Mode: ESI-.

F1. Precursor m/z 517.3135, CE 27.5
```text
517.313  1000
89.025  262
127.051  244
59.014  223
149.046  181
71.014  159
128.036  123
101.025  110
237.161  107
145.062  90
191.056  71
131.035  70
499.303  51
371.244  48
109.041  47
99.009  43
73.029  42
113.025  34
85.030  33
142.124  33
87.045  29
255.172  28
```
Losses from the precursor: H2O to 499.303. Tentative formulas, best first: C25H45N2O9- (score 0.79, explains 100%). The first would be C25H46N2O9 as [M-H]-. Assuming C25H45N2O9-: peaks explained: 499.303 C25H43N2O8-, 371.244 C20H35O6-, 255.172 C13H23N2O3-, 237.161 C13H21N2O2-, 191.056 C7H11O6-, 149.046 C5H9O5-, 145.062 C5H9N2O3-, 142.124 C8H16NO-, 131.035 C5H7O4-, 128.036 C5H6NO3-, 127.051 C5H7N2O2-, 113.025 C5H5O3-, 109.041 C5H5N2O-, 101.025 C4H5O3-, 99.009 C4H3O3-, 89.025 C3H5O3-, 87.045 C4H7O2-, 85.030 C4H5O2-, 73.029 C3H5O2-, 71.014 C3H3O2-, 59.014 C2H3O2-.

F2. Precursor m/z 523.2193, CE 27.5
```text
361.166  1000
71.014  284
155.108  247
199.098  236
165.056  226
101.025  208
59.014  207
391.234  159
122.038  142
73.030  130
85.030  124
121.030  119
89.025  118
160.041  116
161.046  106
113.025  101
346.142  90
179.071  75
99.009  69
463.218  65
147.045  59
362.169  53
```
Tentatively Secoisolariciresinol monoglucoside, COc1cc(CC(CO)C(COC2OC(CO)C(O)C(O)C2O)Cc2ccc(O)c(OC)c2)ccc1O or a related isomer (C26H36O11, [M-H]-). Class: Lignan glycosides.
Annotated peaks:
  59.014 = C2H3O2-
  71.014 = C3H3O2-
  73.030 = C3H5O2-
  85.030 = C4H5O2-
  89.025 = C3H5O3-
  99.009 = C4H3O3-
  101.025 = C4H5O3-
  113.025 = C5H5O3-
  121.030 = C7H5O2-
  122.038 = C7H6O2-•
  147.045 = C9H7O2-
  155.108 = C9H15O2-
  161.046 = C6H9O5-
  165.056 = C9H9O3-
  179.071 = C10H11O3-
  199.098 = C10H15O4-
  361.166 = C20H25O6-
Possible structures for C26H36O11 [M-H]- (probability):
  Secoisolariciresinol monoglucoside, COc1cc(CC(CO)C(COC2OC(CO)C(O)C(O)C2O)Cc2ccc(O)c(OC)c2)ccc1O: 54%
  other: 46%

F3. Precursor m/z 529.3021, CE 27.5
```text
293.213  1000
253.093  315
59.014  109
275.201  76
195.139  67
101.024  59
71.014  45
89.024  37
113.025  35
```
Tentatively the lipid MGMG 18:3;O (C27H46O10, [M-H]-).
Annotated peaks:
  59.014 = C2H3O2-
  71.014 = C3H3O2-
  101.024 = C4H5O3-
  195.139 = C12H19O2-
  253.093 = C9H17O8-
  275.201 = C18H27O2-
  293.213 = C18H29O3-

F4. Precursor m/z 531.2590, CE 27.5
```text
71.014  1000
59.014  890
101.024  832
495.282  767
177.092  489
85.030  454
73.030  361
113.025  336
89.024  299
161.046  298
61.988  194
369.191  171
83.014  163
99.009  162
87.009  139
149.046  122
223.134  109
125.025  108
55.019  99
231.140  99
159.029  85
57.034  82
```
Best ion formula, uncertain: C23H44ClO11-.
Annotated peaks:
  55.019 = C3H3O-
  57.034 = C3H5O-
  59.014 = C2H3O2-
  71.014 = C3H3O2-
  73.030 = C3H5O2-
  83.014 = C4H3O2-
  85.030 = C4H5O2-
  87.009 = C3H3O3-
  89.024 = C3H5O3-
  99.009 = C4H3O3-
  101.024 = C4H5O3-
  113.025 = C5H5O3-
  125.025 = C6H5O3-
  149.046 = C5H9O5-
  159.029 = C6H7O5-
  161.046 = C6H9O5-
  177.092 = C11H13O2-
  223.134 = C13H19O3-
  231.140 = C15H19O2-
  495.282 = C23H43O11- (loss of HCl)

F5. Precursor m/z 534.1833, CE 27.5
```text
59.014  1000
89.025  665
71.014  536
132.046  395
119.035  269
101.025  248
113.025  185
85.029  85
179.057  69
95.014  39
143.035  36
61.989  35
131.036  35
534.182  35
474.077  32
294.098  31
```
C22H32NO14-; most likely C20H29NO12 as [M+CH3COO]-. No structure assigned. Class: Organooxygen compounds.
Annotated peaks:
  59.014 = C2H3O2-
  71.014 = C3H3O2-
  85.029 = C4H5O2-
  89.025 = C3H5O3-
  101.025 = C4H5O3-
  113.025 = C5H5O3-
  119.035 = C4H7O4-
  132.046 = C8H6NO-
  179.057 = C6H11O6-
  534.182 = precursor
Possible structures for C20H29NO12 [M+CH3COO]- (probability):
  N#CC=C1C=CC(OC2OC(CO)C(O)C(O)C2O)CC1OC1OC(CO)C(O)C(O)C1O (in silico): 15%
  other: 85%

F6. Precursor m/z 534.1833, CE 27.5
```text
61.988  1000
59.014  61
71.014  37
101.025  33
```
By mass alone: 59.014 C2H3O2-. Tentative formulas, best first: C22H32NO14- (score 0.86, explains 89%); C23H36NO9S2- (score 0.13, explains 100%).

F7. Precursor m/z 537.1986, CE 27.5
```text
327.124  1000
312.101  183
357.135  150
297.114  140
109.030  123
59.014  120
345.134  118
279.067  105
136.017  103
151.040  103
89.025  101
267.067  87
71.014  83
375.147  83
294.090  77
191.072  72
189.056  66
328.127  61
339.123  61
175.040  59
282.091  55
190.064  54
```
C26H33O12-; most likely C26H34O12 as [M-H]-. No structure assigned. Class: Lignan glycosides.
Annotated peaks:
  59.014 = C2H3O2-
  71.014 = C3H3O2-
  89.025 = C3H5O3-
  109.030 = C6H5O2-
  136.017 = C7H4O3-•
  151.040 = C8H7O3-
  175.040 = C10H7O3-
  189.056 = C11H9O3-
  191.072 = C11H11O3-
  267.067 = C16H11O4-
  279.067 = C17H11O4-
  297.114 = C18H17O4-
  312.101 = C18H16O5-•
  327.124 = C19H19O5-
  339.123 = C20H19O5-
  345.134 = C19H21O6-
  357.135 = C20H21O6-
  375.147 = C20H23O7-
Possible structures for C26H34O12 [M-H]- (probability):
  COc1cc(C(O)C2COC(c3ccc(OC4OC(CO)C(O)C(O)C4O)c(OC)c3)C2CO)ccc1O: 8%
  Olivil 4'-O-glucoside, COc1cc(C2OCC(O)(Cc3ccc(OC4OC(CO)C(O)C(O)C4O)c(OC)c3)C2CO)ccc1O: 3%
  other: 89%

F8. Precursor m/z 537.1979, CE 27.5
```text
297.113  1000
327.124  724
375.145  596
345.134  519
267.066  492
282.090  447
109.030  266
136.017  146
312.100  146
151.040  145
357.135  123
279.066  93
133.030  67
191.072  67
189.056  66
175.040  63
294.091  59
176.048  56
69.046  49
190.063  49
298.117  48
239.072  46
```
Tentatively COc1cc(C2OCC(C(O)c3ccc(OC4OC(CO)C(O)C(O)C4O)c(OC)c3)C2CO)ccc1O or a related isomer (C26H34O12, [M-H]-). Class: Lignan glycosides.
Annotated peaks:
  109.030 = C6H5O2-
  133.030 = C8H5O2-
  136.017 = C7H4O3-•
  151.040 = C8H7O3-
  175.040 = C10H7O3-
  189.056 = C11H9O3-
  191.072 = C11H11O3-
  239.072 = C15H11O3-
  267.066 = C16H11O4-
  279.066 = C17H11O4-
  282.090 = C17H14O4-•
  297.113 = C18H17O4-
  312.100 = C18H16O5-•
  327.124 = C19H19O5-
  345.134 = C19H21O6-
  357.135 = C20H21O6-
  375.145 = C20H23O7-
Possible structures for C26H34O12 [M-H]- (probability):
  COc1cc(C(O)C2COC(c3ccc(OC4OC(CO)C(O)C(O)C4O)c(OC)c3)C2CO)ccc1O: 30%
  COc1cc(C2OCC(C(O)c3ccc(OC4OC(CO)C(O)C(O)C4O)c(OC)c3)C2CO)ccc1O: 15%
  olivil 4-O-glucopyranoside, COc1cc(CC2(O)COC(c3ccc(OC4OC(CO)C(O)C(O)C4O)c(OC)c3)C2CO)ccc1O: 3%
  other: 52%

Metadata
Organism listed for the study: Clematis chinensis
Acquired on: Q Exactive
Project: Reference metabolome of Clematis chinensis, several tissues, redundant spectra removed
